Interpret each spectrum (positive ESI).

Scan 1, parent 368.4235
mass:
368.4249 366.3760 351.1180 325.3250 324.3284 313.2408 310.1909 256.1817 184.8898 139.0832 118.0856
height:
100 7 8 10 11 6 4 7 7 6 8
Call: Ion formula probably C25H54N+. A better scan would help confirm this. It comes off at 12.3 min.

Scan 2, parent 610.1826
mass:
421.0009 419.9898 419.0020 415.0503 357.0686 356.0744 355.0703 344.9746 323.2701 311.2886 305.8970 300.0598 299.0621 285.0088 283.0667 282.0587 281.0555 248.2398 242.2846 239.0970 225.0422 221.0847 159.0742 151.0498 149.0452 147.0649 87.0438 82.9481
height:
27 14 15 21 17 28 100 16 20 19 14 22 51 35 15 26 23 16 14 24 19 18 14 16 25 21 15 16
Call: Likely siloxane background ion. A better scan would help confirm this. Estimated probability 0.93. It comes off at 12.5 min.

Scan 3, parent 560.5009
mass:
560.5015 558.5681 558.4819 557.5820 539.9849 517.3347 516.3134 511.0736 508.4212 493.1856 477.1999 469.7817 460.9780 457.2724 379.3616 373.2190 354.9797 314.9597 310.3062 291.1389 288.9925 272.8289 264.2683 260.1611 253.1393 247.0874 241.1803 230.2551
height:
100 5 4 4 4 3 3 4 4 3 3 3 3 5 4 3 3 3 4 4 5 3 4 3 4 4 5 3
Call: Composition C34H67NNaO3+; not identified further. This ion alone may not settle the call. It comes off at 12.6 min.

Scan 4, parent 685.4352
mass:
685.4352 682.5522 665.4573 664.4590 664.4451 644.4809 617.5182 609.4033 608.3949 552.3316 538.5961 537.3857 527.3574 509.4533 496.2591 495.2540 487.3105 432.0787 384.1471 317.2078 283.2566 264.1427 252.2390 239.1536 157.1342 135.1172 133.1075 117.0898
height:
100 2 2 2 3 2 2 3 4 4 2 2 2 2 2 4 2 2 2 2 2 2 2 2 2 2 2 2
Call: Composition C42H63NaO4P+; not identified further. This ion alone may not settle the call. It comes off at 12.8 min.

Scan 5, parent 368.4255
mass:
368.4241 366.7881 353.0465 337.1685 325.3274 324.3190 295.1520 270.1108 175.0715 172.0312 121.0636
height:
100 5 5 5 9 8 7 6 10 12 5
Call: Ion formula probably C25H54N+. It comes off at 12.9 min.

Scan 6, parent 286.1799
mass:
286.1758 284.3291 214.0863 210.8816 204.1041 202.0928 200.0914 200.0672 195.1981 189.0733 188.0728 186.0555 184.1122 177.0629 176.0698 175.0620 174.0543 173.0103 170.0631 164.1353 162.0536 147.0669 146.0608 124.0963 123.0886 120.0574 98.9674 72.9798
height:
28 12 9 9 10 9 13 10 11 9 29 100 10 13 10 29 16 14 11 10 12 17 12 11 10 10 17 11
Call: Ion formula probably C18H24NO2+. It comes off at 12.9 min.

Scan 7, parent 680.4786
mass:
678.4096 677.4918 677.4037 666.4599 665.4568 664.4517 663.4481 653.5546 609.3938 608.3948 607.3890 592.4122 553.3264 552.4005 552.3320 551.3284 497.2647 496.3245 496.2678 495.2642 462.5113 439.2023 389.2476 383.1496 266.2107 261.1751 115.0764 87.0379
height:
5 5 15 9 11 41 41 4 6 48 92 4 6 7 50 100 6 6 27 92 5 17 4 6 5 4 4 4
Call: Ion formula probably C42H67NO4P+. Class: Organic phosphoric acids and derivatives. Estimated probability 0.86. It comes off at 12.9 min.
Peak assignments: 666.4599 C41H65NO4P+ loss of CH2; 664.4517 C41H63NO4P+ loss of CH4; 607.3890 C38H56O4P+ loss of C4H11N; 551.3284 C34H48O4P+ loss of C8H19N; 495.2642 C30H40O4P+ loss of C12H27N; 439.2023 C26H32O4P+

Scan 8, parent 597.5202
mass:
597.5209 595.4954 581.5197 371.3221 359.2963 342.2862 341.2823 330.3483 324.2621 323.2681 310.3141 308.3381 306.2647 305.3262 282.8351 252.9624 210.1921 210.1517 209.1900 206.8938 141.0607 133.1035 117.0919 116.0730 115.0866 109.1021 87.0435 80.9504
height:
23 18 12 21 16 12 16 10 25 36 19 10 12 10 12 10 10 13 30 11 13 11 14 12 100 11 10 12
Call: Ion formula probably C35H69N2O5+. It comes off at 13.1 min.

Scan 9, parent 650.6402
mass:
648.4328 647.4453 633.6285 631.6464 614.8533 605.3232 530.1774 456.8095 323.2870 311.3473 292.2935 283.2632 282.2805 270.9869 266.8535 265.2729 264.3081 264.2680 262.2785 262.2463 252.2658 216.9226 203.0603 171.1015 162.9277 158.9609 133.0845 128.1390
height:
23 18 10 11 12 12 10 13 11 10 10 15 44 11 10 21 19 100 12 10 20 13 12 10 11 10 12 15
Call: Tentatively the lipid Cer 42:1;O2 (C42H83NO3, [M+H]+). Some main peaks are unassigned, so the spectrum may be mixed. It comes off at 13.1 min.

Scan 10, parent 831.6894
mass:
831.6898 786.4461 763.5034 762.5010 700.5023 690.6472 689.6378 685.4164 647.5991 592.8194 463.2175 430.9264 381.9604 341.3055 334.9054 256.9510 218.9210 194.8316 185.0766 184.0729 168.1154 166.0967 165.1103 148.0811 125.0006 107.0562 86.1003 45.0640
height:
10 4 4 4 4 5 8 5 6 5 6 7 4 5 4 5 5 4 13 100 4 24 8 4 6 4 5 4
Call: Ion formula probably C47H96N2O7P+. It comes off at 13.2 min.
Peak assignments: 831.6898 C47H96N2O7P+ (precursor); 690.6472 C41H89NO4P+ loss of C6H7NO3; 184.0729 C5H15NO4P+; 125.0006 C2H6O4P+

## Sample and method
Study organism: Homo sapiens
Acquired on: maXis
Preparation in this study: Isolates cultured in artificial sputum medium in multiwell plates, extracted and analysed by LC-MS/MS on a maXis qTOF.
Material: culture
Medium: artificial sputum medium
Dataset: CF Strains ASM Media
Keywords: Cystic Fibrosis, isolates, pathogen
MassIVE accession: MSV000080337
